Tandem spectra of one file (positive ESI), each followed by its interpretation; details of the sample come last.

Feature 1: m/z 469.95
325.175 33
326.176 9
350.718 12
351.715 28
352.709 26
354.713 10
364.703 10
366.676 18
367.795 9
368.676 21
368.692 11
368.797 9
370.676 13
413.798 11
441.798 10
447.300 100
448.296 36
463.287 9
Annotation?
Reads as inorganic or metal-containing ion. (p = 0.80). Elutes at 31.2 min.

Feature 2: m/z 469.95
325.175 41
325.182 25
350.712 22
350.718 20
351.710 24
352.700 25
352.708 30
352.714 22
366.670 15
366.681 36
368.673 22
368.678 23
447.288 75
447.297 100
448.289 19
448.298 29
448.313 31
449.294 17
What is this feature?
Reads as inorganic or metal-containing ion. (p = 0.65). Elutes at 31.2 min.

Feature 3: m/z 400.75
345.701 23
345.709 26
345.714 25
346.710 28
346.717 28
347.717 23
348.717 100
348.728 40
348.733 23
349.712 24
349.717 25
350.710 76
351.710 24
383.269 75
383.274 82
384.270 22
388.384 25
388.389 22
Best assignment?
Reads as inorganic or metal-containing ion. (p = 0.80). Elutes at 31.1 min.

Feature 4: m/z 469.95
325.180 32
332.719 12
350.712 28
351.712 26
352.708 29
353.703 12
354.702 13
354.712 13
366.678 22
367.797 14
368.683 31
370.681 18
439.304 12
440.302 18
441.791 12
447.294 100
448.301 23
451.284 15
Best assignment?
Reads as inorganic or metal-containing ion. (p = 0.65). Elutes at 31.1 min.

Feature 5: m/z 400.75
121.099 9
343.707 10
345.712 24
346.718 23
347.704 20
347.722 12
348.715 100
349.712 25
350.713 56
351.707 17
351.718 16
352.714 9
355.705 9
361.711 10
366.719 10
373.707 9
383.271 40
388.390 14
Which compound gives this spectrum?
Reads as inorganic or metal-containing ion. (p = 0.65). Elutes at 31.2 min.

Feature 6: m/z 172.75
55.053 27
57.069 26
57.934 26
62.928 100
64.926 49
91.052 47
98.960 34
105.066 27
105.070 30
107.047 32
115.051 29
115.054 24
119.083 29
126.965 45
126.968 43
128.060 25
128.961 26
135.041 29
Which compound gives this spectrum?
No annotation. Elutes at 31.1 min.

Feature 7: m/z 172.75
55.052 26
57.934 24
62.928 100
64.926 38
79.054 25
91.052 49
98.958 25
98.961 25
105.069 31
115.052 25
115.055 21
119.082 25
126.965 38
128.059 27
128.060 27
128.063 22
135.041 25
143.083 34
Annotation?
Unassigned. Elutes at 31.2 min.

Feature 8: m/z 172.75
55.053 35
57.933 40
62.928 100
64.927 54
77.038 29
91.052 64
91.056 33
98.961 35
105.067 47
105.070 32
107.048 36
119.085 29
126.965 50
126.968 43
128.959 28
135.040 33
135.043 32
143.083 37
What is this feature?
Unknown. Elutes at 31.1 min.

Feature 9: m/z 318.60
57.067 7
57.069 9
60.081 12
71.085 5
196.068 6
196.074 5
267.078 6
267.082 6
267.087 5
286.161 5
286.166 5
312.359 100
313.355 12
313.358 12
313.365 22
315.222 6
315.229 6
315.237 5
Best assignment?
Small ions: 71.085 C5H11+, 60.081 C3H10N+. Elutes at 31.1 min.

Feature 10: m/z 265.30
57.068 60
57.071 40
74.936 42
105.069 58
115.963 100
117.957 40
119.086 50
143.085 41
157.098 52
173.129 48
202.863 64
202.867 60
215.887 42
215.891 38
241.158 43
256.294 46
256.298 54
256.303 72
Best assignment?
Not annotated. Elutes at 31.1 min.

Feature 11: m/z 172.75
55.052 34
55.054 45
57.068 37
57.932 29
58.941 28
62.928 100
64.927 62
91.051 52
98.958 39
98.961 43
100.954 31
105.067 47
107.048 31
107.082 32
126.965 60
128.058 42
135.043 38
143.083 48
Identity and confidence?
No annotation. Elutes at 31.1 min.

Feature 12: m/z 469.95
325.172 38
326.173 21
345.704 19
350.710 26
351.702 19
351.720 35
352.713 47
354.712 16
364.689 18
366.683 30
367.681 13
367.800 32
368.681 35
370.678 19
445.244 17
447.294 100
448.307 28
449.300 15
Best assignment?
Reads as inorganic or metal-containing ion. (p = 0.80). Elutes at 31.1 min.

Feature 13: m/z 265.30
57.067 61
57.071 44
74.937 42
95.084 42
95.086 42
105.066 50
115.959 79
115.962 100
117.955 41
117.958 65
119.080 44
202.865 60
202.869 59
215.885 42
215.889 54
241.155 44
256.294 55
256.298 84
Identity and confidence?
No confident match or formula. Elutes at 31.1 min.

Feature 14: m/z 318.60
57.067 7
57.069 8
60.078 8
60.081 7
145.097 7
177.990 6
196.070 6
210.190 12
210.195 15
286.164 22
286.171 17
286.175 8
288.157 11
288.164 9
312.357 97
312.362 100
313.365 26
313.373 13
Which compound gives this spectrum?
Small ions: 60.081 C3H10N+. Elutes at 31.1 min.

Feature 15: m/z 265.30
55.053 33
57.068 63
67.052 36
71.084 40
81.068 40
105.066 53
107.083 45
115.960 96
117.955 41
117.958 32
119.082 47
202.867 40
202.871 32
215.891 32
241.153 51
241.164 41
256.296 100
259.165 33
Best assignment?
No annotation. Elutes at 31.1 min.

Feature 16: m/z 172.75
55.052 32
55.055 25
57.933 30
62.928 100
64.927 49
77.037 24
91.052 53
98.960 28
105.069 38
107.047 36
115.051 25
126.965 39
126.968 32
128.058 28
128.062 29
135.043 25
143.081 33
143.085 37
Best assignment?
Unassigned. Elutes at 31.1 min.

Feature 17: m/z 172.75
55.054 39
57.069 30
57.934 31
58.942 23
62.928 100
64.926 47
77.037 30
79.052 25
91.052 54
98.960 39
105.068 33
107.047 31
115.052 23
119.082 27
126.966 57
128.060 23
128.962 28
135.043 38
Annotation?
No confident match or formula. Elutes at 31.1 min.

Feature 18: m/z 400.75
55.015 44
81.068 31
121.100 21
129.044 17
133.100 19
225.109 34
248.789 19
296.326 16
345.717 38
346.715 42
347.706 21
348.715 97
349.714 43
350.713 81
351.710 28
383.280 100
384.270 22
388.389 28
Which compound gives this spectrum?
Reads as inorganic or metal-containing ion. (p = 0.80). Elutes at 31.1 min.

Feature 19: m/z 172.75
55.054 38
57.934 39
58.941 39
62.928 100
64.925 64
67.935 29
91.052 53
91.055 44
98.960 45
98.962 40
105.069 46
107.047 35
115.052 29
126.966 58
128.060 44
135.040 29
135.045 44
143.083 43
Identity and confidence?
Not annotated. Elutes at 31.1 min.

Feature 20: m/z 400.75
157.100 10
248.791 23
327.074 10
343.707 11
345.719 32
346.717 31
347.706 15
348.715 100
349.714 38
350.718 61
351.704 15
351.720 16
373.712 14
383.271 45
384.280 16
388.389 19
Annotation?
Reads as inorganic or metal-containing ion. (p = 0.80). Elutes at 31.1 min.

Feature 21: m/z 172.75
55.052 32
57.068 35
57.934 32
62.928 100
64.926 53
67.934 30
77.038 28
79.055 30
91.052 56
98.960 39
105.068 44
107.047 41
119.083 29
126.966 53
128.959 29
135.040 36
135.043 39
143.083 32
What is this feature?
Not annotated. Elutes at 31.1 min.

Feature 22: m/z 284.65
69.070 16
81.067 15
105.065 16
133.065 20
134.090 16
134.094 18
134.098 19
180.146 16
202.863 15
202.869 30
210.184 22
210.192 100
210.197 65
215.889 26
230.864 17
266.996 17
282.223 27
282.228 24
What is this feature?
Small ions: 69.070 C5H9+. Elutes at 31.1 min.

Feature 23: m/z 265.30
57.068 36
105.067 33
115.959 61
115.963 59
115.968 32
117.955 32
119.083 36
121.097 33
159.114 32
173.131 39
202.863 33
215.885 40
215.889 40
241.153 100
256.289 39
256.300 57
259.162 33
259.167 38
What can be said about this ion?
Unknown. Elutes at 31.1 min.

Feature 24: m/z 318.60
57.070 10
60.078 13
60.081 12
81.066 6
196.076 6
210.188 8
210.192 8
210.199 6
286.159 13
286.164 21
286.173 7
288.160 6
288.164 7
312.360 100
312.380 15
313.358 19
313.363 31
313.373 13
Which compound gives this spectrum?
Small ions: 60.081 C3H10N+, 57.070 C4H9+. Elutes at 31.1 min.

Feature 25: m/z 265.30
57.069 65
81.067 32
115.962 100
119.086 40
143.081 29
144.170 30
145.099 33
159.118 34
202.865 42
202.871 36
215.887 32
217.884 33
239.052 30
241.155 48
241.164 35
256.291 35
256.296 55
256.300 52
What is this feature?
Unknown. Elutes at 31.1 min.

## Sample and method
Organism listed for the study: Water
Material: drinking water passive sampler extract
Method: in-house method, reversed-phase LC-HRMS
MassIVE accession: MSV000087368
